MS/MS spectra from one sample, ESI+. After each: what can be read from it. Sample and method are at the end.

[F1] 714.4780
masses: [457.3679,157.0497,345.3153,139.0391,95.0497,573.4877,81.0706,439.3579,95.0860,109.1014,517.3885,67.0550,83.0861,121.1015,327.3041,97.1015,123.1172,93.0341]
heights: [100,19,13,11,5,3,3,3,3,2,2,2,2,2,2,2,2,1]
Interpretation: Likely formula C38H64O11 ([M+NH4]+, ion C38H68NO11+). Confidence 0.84. RT 462 s.
Assigned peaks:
m/z 95.0497 C6H7O+
m/z 139.0391 C7H7O3+
m/z 157.0497 C7H9O4+
m/z 345.3153 C24H41O+
m/z 457.3679 C30H49O3+

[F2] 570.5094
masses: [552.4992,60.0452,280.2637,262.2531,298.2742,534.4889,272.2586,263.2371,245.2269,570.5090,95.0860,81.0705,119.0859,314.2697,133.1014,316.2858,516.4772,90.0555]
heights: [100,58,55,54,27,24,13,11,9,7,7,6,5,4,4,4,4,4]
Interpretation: Likely formula C34H67NO5 ([M+H]+, ion C34H68NO5+). Confidence 1.00. RT 463 s.
Assigned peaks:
m/z 60.0452 C2H6NO+
m/z 81.0705 C6H9+
m/z 95.0860 C7H11+
m/z 119.0859 C9H11+
m/z 133.1014 C10H13+
m/z 245.2269 C18H29+
m/z 262.2531 C18H32N+
m/z 263.2371 C18H31O+
m/z 272.2586 C16H34NO2+
m/z 280.2637 C18H34NO+
m/z 298.2742 C18H36NO2+
m/z 314.2697 C18H36NO3+
m/z 316.2858 C18H38NO3+
m/z 534.4889 C34H64NO3+ loss of 2 H2O
m/z 552.4992 C34H66NO4+ loss of H2O
m/z 570.5090 C34H68NO5+ (precursor)

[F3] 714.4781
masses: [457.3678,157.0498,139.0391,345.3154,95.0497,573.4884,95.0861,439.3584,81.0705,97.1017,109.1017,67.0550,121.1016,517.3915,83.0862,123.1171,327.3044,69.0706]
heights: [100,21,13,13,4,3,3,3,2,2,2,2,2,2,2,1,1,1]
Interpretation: Likely formula C38H64O11 ([M+NH4]+, ion C38H68NO11+). Confidence 0.84. RT 464 s.
Assigned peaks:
m/z 95.0497 C6H7O+
m/z 139.0391 C7H7O3+
m/z 157.0498 C7H9O4+
m/z 345.3154 C24H41O+
m/z 457.3678 C30H49O3+

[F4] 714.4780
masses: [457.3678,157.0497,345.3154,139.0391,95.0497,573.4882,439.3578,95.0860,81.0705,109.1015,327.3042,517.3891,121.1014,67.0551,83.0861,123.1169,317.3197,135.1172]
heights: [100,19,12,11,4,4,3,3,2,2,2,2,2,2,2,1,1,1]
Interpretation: Likely formula C38H64O11 ([M+NH4]+, ion C38H68NO11+). Confidence 0.84. RT 465 s.
Assigned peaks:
m/z 95.0497 C6H7O+
m/z 139.0391 C7H7O3+
m/z 157.0497 C7H9O4+
m/z 345.3154 C24H41O+
m/z 457.3678 C30H49O3+
m/z 573.4882 C37H65O4+

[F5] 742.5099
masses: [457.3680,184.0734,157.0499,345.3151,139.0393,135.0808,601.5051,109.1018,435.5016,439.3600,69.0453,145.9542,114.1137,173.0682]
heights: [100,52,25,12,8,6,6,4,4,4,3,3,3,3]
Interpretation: Small ions: 139.0393 C7H7O3+, 135.0808 C9H11O+. RT 465 s.

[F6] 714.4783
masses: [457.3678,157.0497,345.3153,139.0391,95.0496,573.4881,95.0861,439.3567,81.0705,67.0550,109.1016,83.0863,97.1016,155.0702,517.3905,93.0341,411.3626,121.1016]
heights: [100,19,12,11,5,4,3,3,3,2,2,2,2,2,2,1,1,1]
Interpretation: Likely formula C38H64O11 ([M+NH4]+, ion C38H68NO11+). Confidence 0.84. RT 466 s.
Assigned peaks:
m/z 95.0496 C6H7O+
m/z 139.0391 C7H7O3+
m/z 157.0497 C7H9O4+
m/z 345.3153 C24H41O+
m/z 457.3678 C30H49O3+

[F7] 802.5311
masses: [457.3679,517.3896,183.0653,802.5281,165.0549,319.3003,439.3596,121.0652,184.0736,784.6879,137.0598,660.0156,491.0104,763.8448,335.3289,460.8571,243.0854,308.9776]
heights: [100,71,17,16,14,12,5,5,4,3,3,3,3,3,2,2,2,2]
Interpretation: Likely formula C44H78NO8P ([M+Na]+, ion C44H78NNaO8P+). A better scan would help confirm this. Confidence 0.78. RT 467 s.
Assigned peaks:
m/z 121.0652 C8H9O+
m/z 165.0549 C9H9O3+
m/z 183.0653 C9H11O4+
m/z 319.3003 C22H39O+
m/z 439.3596 C30H47O2+
m/z 802.5281 C44H78NNaO8P+ (precursor)

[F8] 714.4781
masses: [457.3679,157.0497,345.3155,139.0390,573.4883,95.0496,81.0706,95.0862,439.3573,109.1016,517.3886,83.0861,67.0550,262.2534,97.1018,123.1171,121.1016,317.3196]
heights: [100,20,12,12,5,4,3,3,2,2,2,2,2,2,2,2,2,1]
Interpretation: Likely formula C38H64O11 ([M+NH4]+, ion C38H68NO11+). Confidence 0.84. RT 467 s.
Assigned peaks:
m/z 139.0390 C7H7O3+
m/z 157.0497 C7H9O4+
m/z 345.3155 C24H41O+
m/z 457.3679 C30H49O3+
m/z 573.4883 C37H65O4+

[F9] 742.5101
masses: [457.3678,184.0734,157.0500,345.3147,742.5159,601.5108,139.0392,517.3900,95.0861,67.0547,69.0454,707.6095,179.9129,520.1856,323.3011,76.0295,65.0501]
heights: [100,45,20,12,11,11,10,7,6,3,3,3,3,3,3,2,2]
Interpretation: Small ions: 139.0392 C7H7O3+, 95.0861 C7H11+. RT 468 s.

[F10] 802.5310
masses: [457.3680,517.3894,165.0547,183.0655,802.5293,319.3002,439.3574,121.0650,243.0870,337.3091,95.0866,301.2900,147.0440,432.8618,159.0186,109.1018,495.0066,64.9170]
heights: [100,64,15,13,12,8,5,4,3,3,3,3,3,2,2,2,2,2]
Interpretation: Likely the lipid PC 36:5 (C44H78NO8P, [M+Na]+). A better scan would help confirm this. Confidence 0.72. RT 468 s.
Assigned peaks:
m/z 165.0547 C9H9O3+
m/z 183.0655 C9H11O4+
m/z 319.3002 C22H39O+
m/z 802.5293 C44H78NNaO8P+ (precursor)

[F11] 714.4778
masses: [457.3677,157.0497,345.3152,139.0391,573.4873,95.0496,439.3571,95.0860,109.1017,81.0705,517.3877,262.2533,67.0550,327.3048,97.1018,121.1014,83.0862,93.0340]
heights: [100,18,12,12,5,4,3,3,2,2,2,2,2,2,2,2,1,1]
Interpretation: Likely formula C38H64O11 ([M+NH4]+, ion C38H68NO11+). Confidence 0.84. RT 468 s.
Assigned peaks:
m/z 139.0391 C7H7O3+
m/z 157.0497 C7H9O4+
m/z 345.3152 C24H41O+
m/z 457.3677 C30H49O3+
m/z 573.4873 C37H65O4+

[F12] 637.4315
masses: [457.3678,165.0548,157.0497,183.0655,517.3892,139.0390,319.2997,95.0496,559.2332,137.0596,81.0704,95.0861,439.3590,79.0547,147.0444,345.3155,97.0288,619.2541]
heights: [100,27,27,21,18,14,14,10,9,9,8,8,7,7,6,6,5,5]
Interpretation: Best ion formula, uncertain: C36H61O9+. Confidence 0.63. RT 468 s.
Assigned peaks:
m/z 79.0547 C6H7+
m/z 81.0704 C6H9+
m/z 95.0496 C6H7O+
m/z 95.0861 C7H11+
m/z 97.0288 C5H5O2+
m/z 137.0596 C8H9O2+
m/z 139.0390 C7H7O3+
m/z 147.0444 C9H7O2+
m/z 157.0497 C7H9O4+
m/z 165.0548 C9H9O3+
m/z 183.0655 C9H11O4+
m/z 319.2997 C22H39O+
m/z 345.3155 C24H41O+
m/z 439.3590 C30H47O2+
m/z 457.3678 C30H49O3+
m/z 517.3892 C32H53O5+

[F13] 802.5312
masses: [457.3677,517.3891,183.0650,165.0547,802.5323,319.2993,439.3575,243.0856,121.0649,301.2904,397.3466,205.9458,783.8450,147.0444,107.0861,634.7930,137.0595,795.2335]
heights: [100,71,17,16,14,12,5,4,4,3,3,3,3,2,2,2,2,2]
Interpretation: Likely the lipid PC 36:5 (C44H78NO8P, [M+Na]+). A better scan would help confirm this. Confidence 0.79. RT 469 s.
Assigned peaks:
m/z 165.0547 C9H9O3+
m/z 183.0650 C9H11O4+
m/z 319.2993 C22H39O+
m/z 439.3575 C30H47O2+
m/z 802.5323 C44H78NNaO8P+ (precursor)

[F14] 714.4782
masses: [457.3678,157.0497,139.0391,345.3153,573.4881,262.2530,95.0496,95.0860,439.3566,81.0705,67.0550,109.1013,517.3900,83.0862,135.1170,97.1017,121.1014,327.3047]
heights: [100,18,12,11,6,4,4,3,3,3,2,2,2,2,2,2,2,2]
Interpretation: Likely formula C38H64O11 ([M+NH4]+, ion C38H68NO11+). Confidence 0.84. RT 469 s.
Assigned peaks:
m/z 95.0496 C6H7O+
m/z 139.0391 C7H7O3+
m/z 157.0497 C7H9O4+
m/z 262.2530 C18H32N+
m/z 345.3153 C24H41O+
m/z 457.3678 C30H49O3+
m/z 573.4881 C37H65O4+

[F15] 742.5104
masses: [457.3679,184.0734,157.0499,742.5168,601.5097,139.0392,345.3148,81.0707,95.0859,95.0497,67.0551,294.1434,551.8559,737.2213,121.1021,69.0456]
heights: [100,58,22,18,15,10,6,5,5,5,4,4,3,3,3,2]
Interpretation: Small ions: 139.0392 C7H7O3+, 95.0859 C7H11+, 81.0707 C6H9+. RT 470 s.

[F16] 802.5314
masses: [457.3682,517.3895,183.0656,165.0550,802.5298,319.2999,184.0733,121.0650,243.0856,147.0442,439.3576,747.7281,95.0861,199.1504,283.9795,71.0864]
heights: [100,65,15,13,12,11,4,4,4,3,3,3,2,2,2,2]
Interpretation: Likely formula C44H78NO8P ([M+Na]+, ion C44H78NNaO8P+). A better scan would help confirm this. Confidence 0.72. RT 471 s.
Assigned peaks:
m/z 121.0650 C8H9O+
m/z 165.0550 C9H9O3+
m/z 183.0656 C9H11O4+
m/z 319.2999 C22H39O+
m/z 457.3682 C30H49O3+
m/z 802.5298 C44H78NNaO8P+ (precursor)

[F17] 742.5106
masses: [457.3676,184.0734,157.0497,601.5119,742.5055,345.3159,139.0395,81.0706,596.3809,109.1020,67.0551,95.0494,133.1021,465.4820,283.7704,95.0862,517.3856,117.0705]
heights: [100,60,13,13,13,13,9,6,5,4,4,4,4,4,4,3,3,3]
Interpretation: Small ions: 139.0395 C7H7O3+, 81.0706 C6H9+. RT 471 s.

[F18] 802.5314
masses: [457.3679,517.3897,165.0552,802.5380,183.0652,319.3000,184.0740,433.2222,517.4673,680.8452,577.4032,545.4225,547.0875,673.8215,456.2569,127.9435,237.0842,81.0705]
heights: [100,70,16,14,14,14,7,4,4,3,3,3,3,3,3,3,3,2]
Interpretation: Best ion formula, uncertain: C44H78NNaO8P+. A better scan would help confirm this. Confidence 0.64. RT 472 s.
Assigned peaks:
m/z 165.0552 C9H9O3+
m/z 183.0652 C9H11O4+
m/z 319.3000 C22H39O+
m/z 517.3897 C32H53O5+
m/z 802.5380 C44H78NNaO8P+ (precursor)

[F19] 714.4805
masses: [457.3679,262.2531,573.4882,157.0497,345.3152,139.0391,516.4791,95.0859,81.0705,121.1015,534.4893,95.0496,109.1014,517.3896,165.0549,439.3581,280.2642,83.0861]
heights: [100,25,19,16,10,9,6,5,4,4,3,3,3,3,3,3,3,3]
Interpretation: Best ion formula, uncertain: C38H68NO11+. Confidence 0.84. RT 472 s.
Assigned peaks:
m/z 81.0705 C6H9+
m/z 95.0859 C7H11+
m/z 139.0391 C7H7O3+
m/z 157.0497 C7H9O4+
m/z 262.2531 C18H32N+
m/z 345.3152 C24H41O+
m/z 457.3679 C30H49O3+
m/z 516.4791 C34H62NO2+
m/z 573.4882 C37H65O4+

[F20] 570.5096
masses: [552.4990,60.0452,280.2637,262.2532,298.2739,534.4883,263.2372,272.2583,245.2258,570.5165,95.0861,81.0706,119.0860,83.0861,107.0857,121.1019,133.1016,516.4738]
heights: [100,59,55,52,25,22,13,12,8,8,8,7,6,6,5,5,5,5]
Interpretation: Likely formula C34H67NO5 ([M+H]+, ion C34H68NO5+). Confidence 1.00. RT 472 s.
Assigned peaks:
m/z 60.0452 C2H6NO+
m/z 81.0706 C6H9+
m/z 83.0861 C6H11+
m/z 95.0861 C7H11+
m/z 107.0857 C8H11+
m/z 119.0860 C9H11+
m/z 121.1019 C9H13+
m/z 133.1016 C10H13+
m/z 245.2258 C18H29+
m/z 262.2532 C18H32N+
m/z 263.2372 C18H31O+
m/z 272.2583 C16H34NO2+
m/z 280.2637 C18H34NO+
m/z 298.2739 C18H36NO2+
m/z 534.4883 C34H64NO3+ loss of 2 H2O
m/z 552.4990 C34H66NO4+ loss of H2O
m/z 570.5165 C34H68NO5+ (precursor)

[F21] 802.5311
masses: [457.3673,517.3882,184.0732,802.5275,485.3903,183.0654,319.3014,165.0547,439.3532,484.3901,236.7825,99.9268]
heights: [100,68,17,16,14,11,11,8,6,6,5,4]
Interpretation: Best ion formula, uncertain: C44H78NNaO8P+. A better scan would help confirm this. Confidence 0.65. RT 473 s.
Assigned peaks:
m/z 165.0547 C9H9O3+
m/z 183.0654 C9H11O4+
m/z 319.3014 C22H39O+
m/z 802.5275 C44H78NNaO8P+ (precursor)

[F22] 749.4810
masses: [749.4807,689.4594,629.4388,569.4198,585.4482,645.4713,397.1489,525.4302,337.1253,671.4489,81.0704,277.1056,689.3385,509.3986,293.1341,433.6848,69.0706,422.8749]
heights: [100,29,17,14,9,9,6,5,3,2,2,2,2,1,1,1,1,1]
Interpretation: Losses from the precursor: C2H4O2 to 689.4594, C6H12O6 to 569.4198. Small ions: 81.0704 C6H9+. Ranked ion formulas (unconfirmed): C40H70NaO11+ (score 0.47, explains 86%); C46H69O6S+ (score 0.13, explains 86%). RT 474 s.

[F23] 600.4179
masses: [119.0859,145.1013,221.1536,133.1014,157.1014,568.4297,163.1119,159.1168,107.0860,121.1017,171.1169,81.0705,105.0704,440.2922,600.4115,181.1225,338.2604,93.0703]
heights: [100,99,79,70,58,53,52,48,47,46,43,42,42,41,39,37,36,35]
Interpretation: Small ions: 171.1169 C13H15+, 163.1119 C11H15O+, 159.1168 C12H15+, 157.1014 C12H13+, 145.1013 C11H13+, 133.1014 C10H13+, 121.1017 C9H13+, 119.0859 C9H11+, 107.0860 C8H11+, 105.0704 C8H9+, 93.0703 C7H9+, 81.0705 C6H9+. Ranked ion formulas (unconfirmed): C36H59NO4P+ (score 0.21, explains 100%). RT 475 s.

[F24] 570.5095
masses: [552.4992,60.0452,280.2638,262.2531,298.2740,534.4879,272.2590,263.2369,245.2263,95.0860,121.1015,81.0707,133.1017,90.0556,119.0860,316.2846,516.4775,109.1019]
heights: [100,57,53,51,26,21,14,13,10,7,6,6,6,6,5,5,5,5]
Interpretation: Likely formula C34H67NO5 ([M+H]+, ion C34H68NO5+). Confidence 1.00. RT 475 s.
Assigned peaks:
m/z 60.0452 C2H6NO+
m/z 81.0707 C6H9+
m/z 90.0556 C3H8NO2+
m/z 95.0860 C7H11+
m/z 109.1019 C8H13+
m/z 119.0860 C9H11+
m/z 121.1015 C9H13+
m/z 133.1017 C10H13+
m/z 245.2263 C18H29+
m/z 262.2531 C18H32N+
m/z 263.2369 C18H31O+
m/z 272.2590 C16H34NO2+
m/z 280.2638 C18H34NO+
m/z 298.2740 C18H36NO2+
m/z 316.2846 C18H38NO3+
m/z 516.4775 C34H62NO2+ loss of 3 H2O
m/z 534.4879 C34H64NO3+ loss of 2 H2O
m/z 552.4992 C34H66NO4+ loss of H2O

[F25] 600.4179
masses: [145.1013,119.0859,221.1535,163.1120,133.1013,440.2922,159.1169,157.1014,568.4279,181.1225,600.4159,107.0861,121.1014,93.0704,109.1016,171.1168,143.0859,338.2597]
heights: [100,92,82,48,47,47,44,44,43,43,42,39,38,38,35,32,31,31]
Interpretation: Small ions: 171.1168 C13H15+, 163.1120 C11H15O+, 159.1169 C12H15+, 157.1014 C12H13+, 145.1013 C11H13+, 143.0859 C11H11+, 133.1013 C10H13+, 121.1014 C9H13+, 119.0859 C9H11+, 109.1016 C8H13+, 107.0861 C8H11+, 93.0704 C7H9+. Ranked ion formulas (unconfirmed): C36H59NO4P+ (score 0.21, explains 100%). RT 476 s.

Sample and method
Species: Carpinus betulus
Mass spectrometer: Orbitrap Fusion
Study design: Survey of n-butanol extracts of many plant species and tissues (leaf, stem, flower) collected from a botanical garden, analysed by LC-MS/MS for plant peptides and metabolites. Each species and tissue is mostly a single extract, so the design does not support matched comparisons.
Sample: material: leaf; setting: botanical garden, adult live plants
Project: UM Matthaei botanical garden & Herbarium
